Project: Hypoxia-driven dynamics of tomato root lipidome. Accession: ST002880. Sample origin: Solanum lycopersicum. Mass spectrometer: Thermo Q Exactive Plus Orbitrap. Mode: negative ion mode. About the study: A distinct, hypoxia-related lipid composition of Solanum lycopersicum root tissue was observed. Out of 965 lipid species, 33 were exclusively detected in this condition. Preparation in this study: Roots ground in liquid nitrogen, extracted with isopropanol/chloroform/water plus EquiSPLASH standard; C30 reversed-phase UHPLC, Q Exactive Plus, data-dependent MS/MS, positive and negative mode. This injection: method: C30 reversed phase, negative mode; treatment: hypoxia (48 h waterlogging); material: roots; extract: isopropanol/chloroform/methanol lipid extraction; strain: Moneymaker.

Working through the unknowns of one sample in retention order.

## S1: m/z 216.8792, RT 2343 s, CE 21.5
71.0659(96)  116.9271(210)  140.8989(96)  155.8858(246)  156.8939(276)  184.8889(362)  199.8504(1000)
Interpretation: Likely inorganic or metal-containing ion. Confidence 0.80. The spectrum may be mixed.

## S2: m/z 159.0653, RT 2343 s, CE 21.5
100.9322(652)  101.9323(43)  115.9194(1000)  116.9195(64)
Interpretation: Likely inorganic or metal-containing ion. Confidence 0.80. The spectrum may be mixed.

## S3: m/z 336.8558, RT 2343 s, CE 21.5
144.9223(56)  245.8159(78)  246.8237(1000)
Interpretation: Likely inorganic or metal-containing ion. This scan alone may not settle the call. Confidence 0.78.

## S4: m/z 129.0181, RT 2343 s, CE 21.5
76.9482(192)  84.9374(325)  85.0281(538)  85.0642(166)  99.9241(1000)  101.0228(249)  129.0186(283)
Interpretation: Likely inorganic or metal-containing ion. Confidence 0.80. The spectrum may be mixed.

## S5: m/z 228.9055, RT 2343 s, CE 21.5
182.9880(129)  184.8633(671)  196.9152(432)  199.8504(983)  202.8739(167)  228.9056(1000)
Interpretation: Likely inorganic or metal-containing ion. Confidence 0.80. The spectrum may be mixed.

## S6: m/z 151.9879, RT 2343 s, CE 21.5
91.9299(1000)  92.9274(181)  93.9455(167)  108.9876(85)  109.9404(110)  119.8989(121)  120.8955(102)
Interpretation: Likely inorganic or metal-containing ion. Confidence 0.80.

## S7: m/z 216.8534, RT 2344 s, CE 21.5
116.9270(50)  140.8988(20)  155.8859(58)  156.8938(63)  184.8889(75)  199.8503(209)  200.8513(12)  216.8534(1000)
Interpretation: Likely inorganic or metal-containing ion. Confidence 0.80.

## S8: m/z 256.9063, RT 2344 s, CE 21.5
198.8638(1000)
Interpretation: Likely inorganic or metal-containing ion. This scan alone may not settle the call. Confidence 0.78.

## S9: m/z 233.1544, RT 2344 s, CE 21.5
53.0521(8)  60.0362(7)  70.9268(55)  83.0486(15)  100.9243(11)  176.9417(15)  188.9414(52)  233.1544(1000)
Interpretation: Likely inorganic or metal-containing ion. This scan alone may not settle the call. Confidence 0.78.

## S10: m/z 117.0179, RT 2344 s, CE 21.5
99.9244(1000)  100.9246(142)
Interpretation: Likely inorganic or metal-containing ion. This scan alone may not settle the call. Confidence 0.78. The spectrum may be mixed.

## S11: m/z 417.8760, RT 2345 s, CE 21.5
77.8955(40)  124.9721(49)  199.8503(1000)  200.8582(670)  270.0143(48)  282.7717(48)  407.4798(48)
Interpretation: Likely inorganic or metal-containing ion. This scan alone may not settle the call. Confidence 0.78.

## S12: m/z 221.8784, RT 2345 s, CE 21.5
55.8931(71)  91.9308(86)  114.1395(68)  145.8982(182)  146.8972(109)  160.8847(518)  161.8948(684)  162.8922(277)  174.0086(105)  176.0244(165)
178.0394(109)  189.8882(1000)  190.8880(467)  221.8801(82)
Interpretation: Likely inorganic or metal-containing ion. Confidence 0.80.

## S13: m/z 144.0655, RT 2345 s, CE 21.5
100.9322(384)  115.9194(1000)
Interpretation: Likely inorganic or metal-containing ion. Confidence 0.80.

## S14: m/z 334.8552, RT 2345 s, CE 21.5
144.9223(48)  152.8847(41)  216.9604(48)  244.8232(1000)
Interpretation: Likely inorganic or metal-containing ion. Confidence 0.65.

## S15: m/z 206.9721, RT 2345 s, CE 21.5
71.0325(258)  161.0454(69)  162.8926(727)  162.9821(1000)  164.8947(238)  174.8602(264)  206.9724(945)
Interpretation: Likely inorganic or metal-containing ion. Confidence 0.80. The spectrum may be mixed.
